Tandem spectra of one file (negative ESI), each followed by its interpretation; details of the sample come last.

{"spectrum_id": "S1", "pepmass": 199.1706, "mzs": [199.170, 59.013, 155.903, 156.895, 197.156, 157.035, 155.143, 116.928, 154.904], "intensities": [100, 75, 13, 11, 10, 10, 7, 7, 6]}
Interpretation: Best ion formula, uncertain: C12H23O2-. Eluted at 181 s. CE 24.

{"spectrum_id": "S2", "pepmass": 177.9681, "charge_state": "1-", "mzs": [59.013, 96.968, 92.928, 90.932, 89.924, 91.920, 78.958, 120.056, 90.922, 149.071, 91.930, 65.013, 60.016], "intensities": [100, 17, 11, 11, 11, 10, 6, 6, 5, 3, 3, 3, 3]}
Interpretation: Reads as inorganic or metal-containing ion. Confidence 0.80. Eluted at 190 s. CE 24.

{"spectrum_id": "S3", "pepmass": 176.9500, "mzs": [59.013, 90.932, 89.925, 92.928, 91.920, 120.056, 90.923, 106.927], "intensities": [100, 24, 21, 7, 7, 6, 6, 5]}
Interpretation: Reads as inorganic or metal-containing ion. Confidence 0.80. The spectrum may be mixed. Eluted at 190 s. CE 24.

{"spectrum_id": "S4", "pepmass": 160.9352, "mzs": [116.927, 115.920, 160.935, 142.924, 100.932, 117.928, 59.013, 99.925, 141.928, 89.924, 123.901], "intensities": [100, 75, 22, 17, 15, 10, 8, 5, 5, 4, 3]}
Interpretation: Reads as inorganic or metal-containing ion. Confidence 0.80. Eluted at 182 s. CE 24.

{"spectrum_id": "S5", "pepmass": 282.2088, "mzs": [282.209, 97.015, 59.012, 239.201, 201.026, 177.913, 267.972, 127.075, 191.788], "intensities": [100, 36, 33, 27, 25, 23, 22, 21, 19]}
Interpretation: Ion formula C16H28NO3-; adduct and structure open. This scan alone may not settle the call. Eluted at 201 s. CE 24.

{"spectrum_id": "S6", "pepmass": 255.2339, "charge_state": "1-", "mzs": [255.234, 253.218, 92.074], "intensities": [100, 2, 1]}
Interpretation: Likely formula C16H32O2 ([M-H]-, ion C16H31O2-). Eluted at 197 s. CE 24.

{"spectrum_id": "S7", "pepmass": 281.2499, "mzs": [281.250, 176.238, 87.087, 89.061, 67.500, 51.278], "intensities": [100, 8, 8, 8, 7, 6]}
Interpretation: Best ion formula, uncertain: C18H33O2-. This scan alone may not settle the call. Eluted at 182 s. CE 24.

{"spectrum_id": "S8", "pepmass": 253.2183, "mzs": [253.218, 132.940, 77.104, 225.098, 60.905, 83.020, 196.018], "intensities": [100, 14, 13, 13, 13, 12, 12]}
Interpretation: Best ion formula, uncertain: C16H29O2-. Eluted at 187 s. CE 24.

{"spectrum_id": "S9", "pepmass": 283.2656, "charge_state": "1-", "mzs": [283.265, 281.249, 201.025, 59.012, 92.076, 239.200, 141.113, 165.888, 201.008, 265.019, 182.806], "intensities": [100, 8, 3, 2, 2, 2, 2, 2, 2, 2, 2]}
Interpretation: Ion formula C18H35O2-; adduct and structure open. Eluted at 175 s. CE 24.

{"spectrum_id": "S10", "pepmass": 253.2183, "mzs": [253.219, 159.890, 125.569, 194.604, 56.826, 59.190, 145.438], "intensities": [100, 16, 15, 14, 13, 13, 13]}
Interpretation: Best ion formula, uncertain: C16H29O2-. This scan alone may not settle the call. Eluted at 176 s. CE 24.

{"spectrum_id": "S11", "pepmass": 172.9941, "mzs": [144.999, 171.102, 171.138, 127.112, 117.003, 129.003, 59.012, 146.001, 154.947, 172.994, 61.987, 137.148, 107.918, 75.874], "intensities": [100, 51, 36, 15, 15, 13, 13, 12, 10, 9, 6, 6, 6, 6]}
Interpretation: Neutral losses: CO to 144.999, CO2 to 129.003. Eluted at 184 s. CE 24.

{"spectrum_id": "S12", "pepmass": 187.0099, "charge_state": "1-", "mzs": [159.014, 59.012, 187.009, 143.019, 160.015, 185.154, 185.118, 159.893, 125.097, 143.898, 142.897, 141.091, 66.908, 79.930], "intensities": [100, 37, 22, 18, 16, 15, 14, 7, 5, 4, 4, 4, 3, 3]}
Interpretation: Neutral losses: CO to 159.014, CO2 to 143.019. Eluted at 201 s. CE 24.

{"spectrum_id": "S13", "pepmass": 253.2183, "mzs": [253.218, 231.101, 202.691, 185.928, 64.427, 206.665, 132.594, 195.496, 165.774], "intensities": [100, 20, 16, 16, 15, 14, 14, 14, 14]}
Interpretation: Best ion formula, uncertain: C16H29O2-. This scan alone may not settle the call. Some main peaks are unassigned, so the spectrum may be mixed. Eluted at 198 s. CE 24.

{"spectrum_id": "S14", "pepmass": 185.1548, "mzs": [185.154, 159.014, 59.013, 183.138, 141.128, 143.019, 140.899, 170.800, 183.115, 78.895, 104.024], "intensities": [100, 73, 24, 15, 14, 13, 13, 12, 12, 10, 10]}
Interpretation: Ion formula C11H21O2-; adduct and structure open. This scan alone may not settle the call. Eluted at 175 s. CE 24.

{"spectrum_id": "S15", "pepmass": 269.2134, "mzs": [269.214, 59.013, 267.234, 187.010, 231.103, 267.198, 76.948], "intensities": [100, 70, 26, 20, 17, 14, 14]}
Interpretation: Best ion formula, uncertain: C16H29O3-. This scan alone may not settle the call. The spectrum may be mixed. Eluted at 186 s. CE 24.

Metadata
Source: Homo sapiens
Mass spectrometer: Thermo Q Exactive Orbitrap
Run details: material: cultured cells; genotype: IFITM3 overexpression; strain: THP1; chromatography: Reversed phase; ACQUITY UPLC HSS T3 (150 x 2.1mm,1.8um); group: THP1 Oe-IFITM3
Project: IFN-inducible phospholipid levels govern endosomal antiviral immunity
